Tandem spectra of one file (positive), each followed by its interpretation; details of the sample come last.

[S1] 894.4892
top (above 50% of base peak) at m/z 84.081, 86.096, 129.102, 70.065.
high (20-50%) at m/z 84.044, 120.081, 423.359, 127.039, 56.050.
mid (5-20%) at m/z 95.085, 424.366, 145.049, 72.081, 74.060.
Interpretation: By mass alone: 145.049 C6H9O4+, 129.102 C6H13N2O+, 127.039 C6H7O3+, 120.081 C8H10N+, 95.085 C7H11+, 86.096 C5H12N+, 84.081 C5H10N+, 84.044 C4H6NO+, 74.060 C3H8NO+, 72.081 C4H10N+, 70.065 C4H8N+, 56.050 C3H6N+. Often a marker: 120.081 (phenylalanine immonium), 86.096 (leucine or isoleucine immonium), 84.081 (lysine or pipecolate immonium); isomers are possible. Formula: undetermined. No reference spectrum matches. It comes off at 6.6 min.

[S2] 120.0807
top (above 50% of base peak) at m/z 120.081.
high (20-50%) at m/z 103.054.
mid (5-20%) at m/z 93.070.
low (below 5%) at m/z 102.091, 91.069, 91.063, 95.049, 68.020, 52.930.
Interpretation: The ion is C8H10N+. A better scan would help confirm this. Estimated probability 0.98. It comes off at 7.9 min.
Peak formulas, by exact mass: 93.070 C7H9+ (HCN lost) | 103.054 C8H7+ (NH3 lost) | 120.081 precursor

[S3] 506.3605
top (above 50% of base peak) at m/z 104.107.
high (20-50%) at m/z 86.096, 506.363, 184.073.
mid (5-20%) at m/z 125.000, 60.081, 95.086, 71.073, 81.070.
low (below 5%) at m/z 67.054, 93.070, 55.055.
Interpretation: Likely the lipid LPC O-18:2 (C26H52NO6P, [M+H]+). Estimated probability 0.76. It comes off at 7.5 min.
Peak formulas, by exact mass: 55.055 C4H7+ | 60.081 C3H10N+ | 67.054 C5H7+ | 81.070 C6H9+ | 86.096 C5H12N+ | 93.070 C7H9+ | 95.086 C7H11+ | 104.107 C5H14NO+ | 125.000 C2H6O4P+ | 184.073 C5H15NO4P+ | 506.363 precursor

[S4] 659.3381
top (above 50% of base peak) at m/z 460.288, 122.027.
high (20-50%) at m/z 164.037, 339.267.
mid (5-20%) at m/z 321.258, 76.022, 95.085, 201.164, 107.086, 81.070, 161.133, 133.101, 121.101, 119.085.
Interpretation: By mass alone: 161.133 C12H17+, 133.101 C10H13+, 121.101 C9H13+, 119.085 C9H11+, 107.086 C8H11+, 95.085 C7H11+, 81.070 C6H9+. Formula: undetermined. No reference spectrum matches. It comes off at 6.1 min.

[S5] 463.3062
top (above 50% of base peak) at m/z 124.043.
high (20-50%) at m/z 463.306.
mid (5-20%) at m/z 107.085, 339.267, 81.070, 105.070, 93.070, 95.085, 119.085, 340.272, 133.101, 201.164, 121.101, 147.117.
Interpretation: C27H44NO3S+; most likely C27H47NO5S as [M+H-2H2O]+. No structure assigned. Class: Steroids and steroid derivatives. What was isolated is the M+1 isotope of that ion. Estimated probability 0.70. It comes off at 6.3 min.

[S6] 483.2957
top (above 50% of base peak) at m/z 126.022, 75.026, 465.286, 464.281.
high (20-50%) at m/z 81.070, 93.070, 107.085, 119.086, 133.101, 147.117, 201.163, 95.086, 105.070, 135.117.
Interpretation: Neutral losses: H2O to 465.286. By mass alone: 147.117 C11H15+, 135.117 C10H15+, 133.101 C10H13+, 119.086 C9H11+, 107.085 C8H11+, 105.070 C8H9+, 95.086 C7H11+, 93.070 C7H9+, 81.070 C6H9+. Formula: undetermined. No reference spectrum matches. It comes off at 6.3 min.

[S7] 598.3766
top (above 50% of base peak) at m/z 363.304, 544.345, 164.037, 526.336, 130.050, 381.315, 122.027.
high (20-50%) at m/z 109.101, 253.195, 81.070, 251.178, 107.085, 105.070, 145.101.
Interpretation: Ion formula probably C32H56NO7S+. Estimated probability 0.69. It comes off at 6.4 min.
Peak formulas, by exact mass: 81.070 C6H9+ | 105.070 C8H9+ | 107.085 C8H11+ | 109.101 C8H13+ | 122.027 C3H8NO2S+ | 130.050 C5H8NO3+ | 145.101 C11H13+ | 164.037 C5H10NO3S+ | 251.178 C19H23+ | 253.195 C19H25+ | 381.315 C27H41O+ | 526.336 C32H48NO3S+ (H8O4 lost) | 544.345 C32H50NO4S+ (3 H2O lost)

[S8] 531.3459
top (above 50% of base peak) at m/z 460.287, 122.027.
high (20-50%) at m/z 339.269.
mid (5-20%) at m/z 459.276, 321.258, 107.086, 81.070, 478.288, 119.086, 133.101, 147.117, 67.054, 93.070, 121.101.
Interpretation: Ion formula probably C27H51N2O6S+. Class: Steroids and steroid derivatives. Estimated probability 0.54. It comes off at 6.2 min.
Peak formulas, by exact mass: 67.054 C5H7+ | 81.070 C6H9+ | 93.070 C7H9+ | 107.086 C8H11+ | 119.086 C9H11+ | 121.101 C9H13+ | 122.027 C3H8NO2S+ | 133.101 C10H13+ | 147.117 C11H15+ | 321.258 C24H33+ | 339.269 C24H35O+ | 459.276 C24H43O6S+ (C3H8N2 lost) | 460.287 C27H42NO3S+ (H9NO3 lost)

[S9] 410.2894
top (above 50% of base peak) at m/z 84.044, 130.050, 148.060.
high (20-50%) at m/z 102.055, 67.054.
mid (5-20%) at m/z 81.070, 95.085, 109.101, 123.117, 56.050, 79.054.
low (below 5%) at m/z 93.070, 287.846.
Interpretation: C23H40NO5+; most likely C23H39NO5 as [M+H]+. No structure assigned. Class: Carboxylic acids and derivatives. Estimated probability 0.97. It comes off at 7.8 min.
Peak formulas, by exact mass: 56.050 C3H6N+ | 67.054 C5H7+ | 79.054 C6H7+ | 81.070 C6H9+ | 84.044 C4H6NO+ | 93.070 C7H9+ | 95.085 C7H11+ | 102.055 C4H8NO2+ | 109.101 C8H13+ | 123.117 C9H15+ | 130.050 C5H8NO3+ | 148.060 C5H10NO4+

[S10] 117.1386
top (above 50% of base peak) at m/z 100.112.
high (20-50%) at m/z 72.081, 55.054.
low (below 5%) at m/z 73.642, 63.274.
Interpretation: C6H17N2+; most likely C6H16N2 as [M+H]+. No structure assigned. Estimated probability 0.99. It comes off at 9.7 min.
Peak formulas, by exact mass: 55.054 C4H7+ (C2H10N2 lost) | 72.081 C4H10N+ (C2H7N lost) | 100.112 C6H14N+ (NH3 lost)

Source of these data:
Sample origin: Mus musculus
Instrument: Q Exactive
Extract: 70% methanol
Material: ileum
Title: BAAT knockout mouse metabolome
Keywords: Mouse, bile acid, BAAT
